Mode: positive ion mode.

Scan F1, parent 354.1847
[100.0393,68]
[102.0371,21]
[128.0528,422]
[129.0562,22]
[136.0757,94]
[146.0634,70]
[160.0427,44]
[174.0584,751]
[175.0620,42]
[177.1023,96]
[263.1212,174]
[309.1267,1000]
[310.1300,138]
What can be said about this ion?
Mass differences fit C2H7N to 309.1267, C3H9NO2 to 263.1212. Formula candidates: C17H28N3O3S+ 0.60. Top candidate: [M+H]+ of C17H27N3O3S. If C17H28N3O3S+: assigned ions: 309.1267 C15H21N2O3S+, 263.1212 C14H19N2OS+, 177.1023 C10H13N2O+, 174.0584 C7H12NO2S+, 160.0427 C6H10NO2S+, 146.0634 C6H12NOS+, 136.0757 C8H10NO+, 128.0528 C6H10NS+, 100.0393 C4H6NO2+. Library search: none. RT = 180 s

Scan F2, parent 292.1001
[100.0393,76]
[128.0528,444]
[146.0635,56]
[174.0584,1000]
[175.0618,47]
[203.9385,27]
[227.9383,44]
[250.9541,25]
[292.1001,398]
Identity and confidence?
Ion formula probably C15H18NO3S+. RT = 110 s.
Peak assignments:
100.0393 = C4H6NO2+
128.0528 = C6H10NS+
146.0635 = C6H12NOS+
174.0584 = C7H12NO2S+
292.1001 = C15H18NO3S+ precursor

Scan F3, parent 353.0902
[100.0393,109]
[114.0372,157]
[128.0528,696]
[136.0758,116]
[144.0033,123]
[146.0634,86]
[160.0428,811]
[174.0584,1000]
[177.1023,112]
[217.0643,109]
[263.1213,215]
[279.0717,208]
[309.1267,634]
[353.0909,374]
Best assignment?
Small ions: 136.0758 C8H10NO+, 100.0393 C4H6NO2+. Formula: undetermined. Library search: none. RT = 183 s

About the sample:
Organism or sample type: Mus musculus
Mass spectrometer: Q Exactive
Study design: Primary mouse neuronal cultures were fractionated by C18 reversed-phase chromatography and the collected fractions analysed by untargeted LC-MS/MS.
This injection: extract: methanol-water (1:1), C18 fractions; method: Q Exactive, C18 reverse phase, ESI positive, data-dependent MS/MS; material: primary neuronal culture
Title: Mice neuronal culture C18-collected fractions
Tags: Mice neuronal cultures
